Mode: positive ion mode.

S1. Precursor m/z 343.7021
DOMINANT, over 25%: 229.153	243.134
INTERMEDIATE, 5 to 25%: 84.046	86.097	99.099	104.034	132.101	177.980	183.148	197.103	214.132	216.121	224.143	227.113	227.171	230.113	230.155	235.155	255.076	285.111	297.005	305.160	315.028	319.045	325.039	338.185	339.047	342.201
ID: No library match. No formula scored well. By mass alone: 104.034 C3H6NO3+, 86.097 C5H12N+, 84.046 C4H6NO+. RT = 671 s

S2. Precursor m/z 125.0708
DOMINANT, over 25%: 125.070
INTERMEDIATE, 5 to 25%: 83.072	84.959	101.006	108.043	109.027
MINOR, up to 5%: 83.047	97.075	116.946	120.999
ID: Likely formula C6H8N2O ([M+H]+, ion C6H9N2O+). RT = 674 s

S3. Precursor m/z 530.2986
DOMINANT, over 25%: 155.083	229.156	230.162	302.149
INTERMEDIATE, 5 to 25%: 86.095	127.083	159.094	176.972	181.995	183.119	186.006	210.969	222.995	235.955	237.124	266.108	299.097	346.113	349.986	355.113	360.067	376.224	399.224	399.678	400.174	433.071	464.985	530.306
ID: Ion formula probably C27H40N5O6+. (p = 0.58). RT = 675 s.
Peak assignments: 86.095: C5H12N+; 237.124: C12H17N2O3+; 266.108: C7H16N5O6+; 299.097: C11H15N4O6+; 302.149: C16H20N3O3+; 346.113: C15H16N5O5+ loss of C12H24O; 355.113: C20H19O6+ loss of C7H21N5; 400.174: C22H26NO6+ loss of C5H14N4
Ranked candidates for C27H39N5O6 [M+H]+: 38% CCC(C)C(NC(=O)C1CCCN1C(=O)C(Cc1ccccc1)NC(=O)C1CCCN1C(=O)CN)C(=O)O; 5% CC(C)CC(NC(=O)C1CCCN1C(=O)C(Cc1ccccc1)NC(=O)C1CCCN1C(=O)CN)C(=O)O; 57% not listed

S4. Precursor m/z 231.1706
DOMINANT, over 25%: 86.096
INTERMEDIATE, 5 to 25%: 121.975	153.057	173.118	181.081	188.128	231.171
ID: Likely formula C11H22N2O3 ([M+H]+, ion C11H23N2O3+). This scan alone may not settle the call. (p = 0.78). RT = 693 s.
Peak assignments: 86.096: C5H12N+ loss of C6H11NO3; 173.118: C9H17O3+ loss of C2H6N2; 188.128: C9H18NO3+ loss of C2H5N; 231.171: precursor
Ranked candidates for C11H22N2O3 [M+H]+: 12% Leucylvaline, CC(C)CC(N)C(=O)NC(C(=O)O)C(C)C; 3% H-Ile-Val-OH, CCC(C)C(N)C(=O)NC(C(=O)O)C(C)C; 85% not listed

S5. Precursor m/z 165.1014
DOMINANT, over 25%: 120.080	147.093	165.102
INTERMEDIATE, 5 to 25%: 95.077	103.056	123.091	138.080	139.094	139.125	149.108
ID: Likely formula C9H12N2O ([M+H]+, ion C9H13N2O+). (p = 0.74). RT = 697 s.
Peak assignments: 120.080: C8H10N+ loss of CH3NO; 123.091: C7H11N2+ loss of C2H2O; 147.093: C9H11N2+ loss of H2O; 165.102: precursor
Ranked candidates for C9H12N2O [M+H]+: 30% NC(=O)C(N)Cc1ccccc1; 70% not listed

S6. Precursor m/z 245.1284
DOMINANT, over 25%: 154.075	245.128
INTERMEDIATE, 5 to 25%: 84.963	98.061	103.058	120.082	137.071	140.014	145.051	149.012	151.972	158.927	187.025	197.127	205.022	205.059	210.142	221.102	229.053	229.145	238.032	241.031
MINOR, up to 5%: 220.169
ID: Ion formula probably C14H17N2O2+. RT = 756 s

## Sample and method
Species: Escherichia coli
Instrument: maXis 4G
Preparation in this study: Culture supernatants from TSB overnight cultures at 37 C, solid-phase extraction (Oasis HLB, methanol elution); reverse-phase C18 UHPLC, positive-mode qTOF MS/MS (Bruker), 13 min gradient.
Extract: solid-phase extraction, methanol eluate
Material: culture supernatant
Medium: tryptic soy broth
Data set: AMG Bloom Attack
Tags: bacteria, cultures, bloom
Repository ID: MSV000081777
